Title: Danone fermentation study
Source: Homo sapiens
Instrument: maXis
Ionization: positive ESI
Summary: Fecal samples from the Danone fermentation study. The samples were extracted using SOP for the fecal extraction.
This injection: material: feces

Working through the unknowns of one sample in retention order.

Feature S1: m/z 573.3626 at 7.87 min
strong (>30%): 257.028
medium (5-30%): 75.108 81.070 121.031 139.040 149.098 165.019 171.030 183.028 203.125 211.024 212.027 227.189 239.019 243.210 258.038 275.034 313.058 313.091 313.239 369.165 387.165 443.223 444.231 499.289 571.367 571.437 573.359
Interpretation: Best ion formula, uncertain: C30H53O10+. (p = 0.74).
Peaks: 81.070 C6H9+; 165.019 C8H5O4+; 183.028 C8H7O5+; 211.024 C9H7O6+; 239.019 C10H7O7+; 243.210 C18H27+; 257.028 C10H9O8+; 313.091 C14H17O8+; 387.165 C18H27O9+; 499.289 C26H43O9+ (loss of C4H10O); 573.359 precursor

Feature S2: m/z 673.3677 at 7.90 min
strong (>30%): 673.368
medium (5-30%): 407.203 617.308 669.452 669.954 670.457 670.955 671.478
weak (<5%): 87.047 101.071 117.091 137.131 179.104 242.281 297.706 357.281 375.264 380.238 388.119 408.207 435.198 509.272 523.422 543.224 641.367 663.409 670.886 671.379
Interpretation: Best ion formula, uncertain: C39H54NaO8+. Another ion of the same compound would help confirm this.

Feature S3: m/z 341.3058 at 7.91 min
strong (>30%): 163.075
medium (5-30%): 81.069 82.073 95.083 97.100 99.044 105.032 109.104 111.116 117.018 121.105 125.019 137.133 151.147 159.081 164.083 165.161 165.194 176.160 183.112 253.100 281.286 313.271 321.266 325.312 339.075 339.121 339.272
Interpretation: Best ion formula, uncertain: C21H41O3+.

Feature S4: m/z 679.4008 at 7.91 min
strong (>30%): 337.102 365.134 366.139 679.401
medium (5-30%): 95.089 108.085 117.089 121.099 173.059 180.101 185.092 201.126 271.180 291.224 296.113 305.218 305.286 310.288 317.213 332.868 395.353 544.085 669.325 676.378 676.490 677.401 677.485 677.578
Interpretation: Best ion formula, uncertain: C37H59O11+. A better scan would help confirm this.

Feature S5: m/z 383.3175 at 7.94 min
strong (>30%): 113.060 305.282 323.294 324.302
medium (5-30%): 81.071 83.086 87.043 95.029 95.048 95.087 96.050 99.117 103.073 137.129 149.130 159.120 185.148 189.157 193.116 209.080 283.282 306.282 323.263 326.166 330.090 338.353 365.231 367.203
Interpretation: Tentatively [(E)-2-hydroxy-4-oxohenicos-5-enyl] acetate, CCCCCCCCCCCCCCCC=CC(=O)CC(O)COC(C)=O or a related isomer (C23H42O4, [M+H]+). (p = 0.61).
Chance of each structure for C23H42O4 [M+H]+: [(E)-2-hydroxy-4-oxohenicos-5-enyl] acetate, CCCCCCCCCCCCCCCC=CC(=O)CC(O)COC(C)=O (61%); [(2R,3R,4R)-4-hexadecyl-2-methyl-5-oxooxolan-3-yl] acetate, CCCCCCCCCCCCCCCCC1C(=O)OC(C)C1OC(C)=O (4%); something else (35%)
Peaks: 83.086 C6H11+; 87.043 C4H7O2+; 95.048 C6H7O+; 99.117 C7H15+; 113.060 C6H9O2+; 305.282 C21H37O+ (loss of C2H6O3); 323.294 C21H39O2+ (loss of C2H4O2)

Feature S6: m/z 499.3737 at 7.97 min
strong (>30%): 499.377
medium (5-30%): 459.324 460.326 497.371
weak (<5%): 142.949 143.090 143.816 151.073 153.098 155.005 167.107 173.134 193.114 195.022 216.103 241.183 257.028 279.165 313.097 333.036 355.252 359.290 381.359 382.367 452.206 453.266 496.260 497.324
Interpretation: Best ion formula, uncertain: C30H52NaO4+. A better scan would help confirm this.

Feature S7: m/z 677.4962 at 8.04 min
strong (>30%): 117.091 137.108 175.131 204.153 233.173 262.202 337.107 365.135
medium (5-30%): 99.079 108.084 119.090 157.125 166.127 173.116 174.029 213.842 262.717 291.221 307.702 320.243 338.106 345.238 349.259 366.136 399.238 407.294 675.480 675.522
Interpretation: Best ion formula, uncertain: C40H69O8+. A better scan would help confirm this.

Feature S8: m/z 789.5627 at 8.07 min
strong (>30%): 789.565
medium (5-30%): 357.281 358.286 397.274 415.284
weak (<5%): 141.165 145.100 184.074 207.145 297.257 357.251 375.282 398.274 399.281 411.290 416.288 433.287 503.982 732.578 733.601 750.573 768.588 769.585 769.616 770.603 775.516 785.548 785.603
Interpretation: Ion C48H78NaO7+, likely [M+Na]+ of C48H78O7; structure open. (p = 0.75).
Chance of each structure for C48H78O7 [M+Na]+: CC(CCC(=O)O)C1CCC2C3C(O)CC4CC(OC(=O)CCC(C)C5CCC6C7CCC8CC(O)CCC8(C)C7CC(O)C56C)CCC4(C)C3CCC12C (4%); CC(CCC(=O)OC1CCC2(C)C(C1)CC(O)C1C2CCC2(C)C(C(C)CCC(=O)O)CCC12)C1CCC2C3C(O)CC4CC(O)CCC4(C)C3CCC12C (4%); CC(CCC(=O)OC1CCC2(C)C(CCC3C2CC(O)C2(C)C(C(C)CCC(=O)O)CCC32)C1)C1CCC2C3CCC4CC(O)CCC4(C)C3CC(O)C12C (3%); something else (89%)
Peaks: 145.100 C11H13+; 297.257 C22H33+; 358.286 C24H38O2+•; 397.274 C26H37O3+; 411.290 C27H39O3+; 415.284 C26H39O4+; 789.565 precursor

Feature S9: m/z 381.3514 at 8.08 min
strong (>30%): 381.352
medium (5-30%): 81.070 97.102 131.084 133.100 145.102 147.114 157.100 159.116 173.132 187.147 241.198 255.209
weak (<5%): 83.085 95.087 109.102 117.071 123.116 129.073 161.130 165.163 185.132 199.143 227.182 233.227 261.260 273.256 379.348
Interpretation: Best ion formula, uncertain: C28H45+. A better scan would help confirm this.

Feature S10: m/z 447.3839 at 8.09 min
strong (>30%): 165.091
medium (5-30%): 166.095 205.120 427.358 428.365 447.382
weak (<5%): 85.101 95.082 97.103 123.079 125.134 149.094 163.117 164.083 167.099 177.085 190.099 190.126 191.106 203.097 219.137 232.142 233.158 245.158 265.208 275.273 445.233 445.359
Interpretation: Tentatively Cc1c(C)c2c(c(C)c1O)CCC(C)(CCCC(C)CC(O)CC(C)CCCC(C)C)O2 or a related isomer (C29H50O3, [M+H]+). Likely class: Prenol lipids. (p = 0.52).
Chance of each structure for C29H50O3 [M+H]+: 13-hydroxy-alpha-tocopherol, Cc1c(C)c2c(c(C)c1O)CCC(C)(CCCC(C)CCCC(C)CCCC(C)CO)O2 (30%); Cc1c(C)c2c(c(C)c1O)CCC(C)(CCCC(C)CC(O)CC(C)CCCC(C)C)O2 (11%); Cc1c(C)c2c(c(C)c1O)CCC(C)(CCCC(C)CCCC(C)CCCC(C)(C)O)O2 (6%); Tocopherylquinone, CC1=C(C)C(=O)C(CCC(C)(O)CCCC(C)CCCC(C)CCCC(C)C)=C(C)C1=O (3%); something else (50%)
Peaks: 165.091 C10H13O2+; 447.382 precursor

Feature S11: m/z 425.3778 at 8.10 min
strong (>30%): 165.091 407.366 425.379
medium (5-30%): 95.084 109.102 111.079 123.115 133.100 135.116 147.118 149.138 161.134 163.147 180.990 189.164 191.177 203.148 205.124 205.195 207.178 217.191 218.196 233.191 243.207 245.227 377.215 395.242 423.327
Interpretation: Composition C30H49O+; not identified further.

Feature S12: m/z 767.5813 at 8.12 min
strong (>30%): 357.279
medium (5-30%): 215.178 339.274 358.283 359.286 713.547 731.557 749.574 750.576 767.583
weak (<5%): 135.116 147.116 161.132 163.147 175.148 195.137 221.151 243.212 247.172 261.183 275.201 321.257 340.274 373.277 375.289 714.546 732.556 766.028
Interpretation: Tentatively CC(CCC(=O)OC1CCC2(C)C(CCC3C2CC(O)C2(C)C(C(C)CCC(=O)O)CCC32)C1)C1CCC2C3CCC4CC(O)CCC4(C)C3CC(O)C12C or a related isomer (C48H78O7, [M+H]+). Likely class: Steroids and steroid derivatives. (p = 0.52).
Chance of each structure for C48H78O7 [M+H]+: CC(CCC(=O)OC1CCC2(C)C(C1)CC(O)C1C2CCC2(C)C(C(C)CCC(=O)O)CCC12)C1CCC2C3C(O)CC4CC(O)CCC4(C)C3CCC12C (12%); CC(CCC(=O)OC1CCC2(C)C(CCC3C2CC(O)C2(C)C(C(C)CCC(=O)O)CCC32)C1)C1CCC2C3CCC4CC(O)CCC4(C)C3CC(O)C12C (8%); CC(CCC(=O)O)C1CCC2C3C(O)CC4CC(OC(=O)CCC(C)C5CCC6C7CCC8CC(O)CCC8(C)C7CC(O)C56C)CCC4(C)C3CCC12C (3%); CC(CCC(=O)OC1CCC2(C)C(C1)CC(O)C1C2CCC2(C)C(C(C)CCC(=O)O)CCC12)C1CCC2C3CC(O)C4CC(O)CCC4(C)C3CCC12C (3%); CC(CCC(=O)OC1CC2CC(O)CCC2(C)C2CCC3(C)C(C(C)CCC(=O)O)CCC3C12)C1CCC2C3C(O)CC4CC(O)CCC4(C)C3CCC12C (3%); something else (71%)
Peaks: 135.116 C10H15+; 215.178 C16H23+; 357.279 C24H37O2+; 375.289 C24H39O3+; 713.547 C48H73O4+ (loss of 3 H2O); 731.557 C48H75O5+ (loss of 2 H2O); 749.574 C48H77O6+ (loss of H2O); 767.583 precursor

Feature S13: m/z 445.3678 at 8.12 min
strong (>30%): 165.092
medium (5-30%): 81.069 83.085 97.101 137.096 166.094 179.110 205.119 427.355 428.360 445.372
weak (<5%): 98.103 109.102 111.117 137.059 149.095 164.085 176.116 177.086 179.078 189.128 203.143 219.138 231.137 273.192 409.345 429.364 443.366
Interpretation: Ion C29H49O3+, likely [M+H]+ of C29H48O3; structure open. Likely class: Prenol lipids. (p = 0.81).
Chance of each structure for C29H48O3 [M+H]+: Cc1c(C)c2c(c(C)c1O)CC(=O)C(C)(CCCC(C)CCCC(C)CCCC(C)C)O2 (4%); Cc1c(C)c2c(c(C)c1O)CCC(C)(CCCC(C)CCCC(C)CCCC(C)C=O)O2 (in silico) (3%); Cc1c(C)c2c(c(C)c1O)CCC(C)(CCCC(C)CCCC(C)CCCC1(C)CO1)O2 (in silico) (3%); something else (90%)
Peaks: 81.069 C6H9+; 83.085 C6H11+; 97.101 C7H13+; 137.096 C9H13O+; 165.092 C10H13O2+; 219.138 C14H19O2+; 231.137 C15H19O2+; 427.355 C29H47O2+ (loss of H2O)

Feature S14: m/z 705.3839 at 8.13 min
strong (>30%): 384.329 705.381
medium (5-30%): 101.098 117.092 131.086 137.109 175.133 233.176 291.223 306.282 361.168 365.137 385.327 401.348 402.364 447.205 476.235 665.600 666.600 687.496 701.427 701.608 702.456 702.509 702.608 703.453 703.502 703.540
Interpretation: Best ion formula, uncertain: C36H58NaO12+. A better scan would help confirm this.

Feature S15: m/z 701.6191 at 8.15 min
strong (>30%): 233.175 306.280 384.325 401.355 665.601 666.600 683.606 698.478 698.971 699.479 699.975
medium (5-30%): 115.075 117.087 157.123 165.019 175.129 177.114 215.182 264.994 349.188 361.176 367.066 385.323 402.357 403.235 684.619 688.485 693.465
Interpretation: Best ion formula, uncertain: C44H81N2O4+.

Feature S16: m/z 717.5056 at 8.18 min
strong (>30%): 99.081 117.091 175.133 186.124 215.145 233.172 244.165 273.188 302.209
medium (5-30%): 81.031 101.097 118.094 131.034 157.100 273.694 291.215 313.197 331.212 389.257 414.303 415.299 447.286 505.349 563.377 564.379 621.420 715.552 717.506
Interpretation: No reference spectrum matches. Formula: undetermined. Low-mass fragments fit 157.100 C12H13+, 99.081 C6H11O+.

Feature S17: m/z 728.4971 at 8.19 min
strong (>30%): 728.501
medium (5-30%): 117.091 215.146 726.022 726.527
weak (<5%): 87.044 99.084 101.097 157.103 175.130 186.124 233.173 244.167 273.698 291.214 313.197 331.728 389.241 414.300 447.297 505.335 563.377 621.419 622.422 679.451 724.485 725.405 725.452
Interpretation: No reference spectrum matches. Formula: undetermined. Low-mass fragments fit 117.091 C6H13O2+, 87.044 C4H7O2+.

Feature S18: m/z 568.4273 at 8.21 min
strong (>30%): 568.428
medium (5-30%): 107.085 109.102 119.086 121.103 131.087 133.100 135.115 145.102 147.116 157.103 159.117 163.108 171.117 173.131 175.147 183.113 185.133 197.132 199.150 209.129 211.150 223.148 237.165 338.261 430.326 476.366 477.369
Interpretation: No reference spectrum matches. Formula: undetermined. Low-mass fragments fit 173.131 C13H17+, 171.117 C13H15+, 159.117 C12H15+, 147.116 C11H15+, 119.086 C9H11+, 107.085 C8H11+.

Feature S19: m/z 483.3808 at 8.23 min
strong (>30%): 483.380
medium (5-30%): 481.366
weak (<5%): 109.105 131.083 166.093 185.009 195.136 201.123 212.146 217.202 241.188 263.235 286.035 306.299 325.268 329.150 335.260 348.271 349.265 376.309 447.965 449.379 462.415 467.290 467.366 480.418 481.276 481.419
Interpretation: Best ion formula, uncertain: C32H51O3+. A better scan would help confirm this.
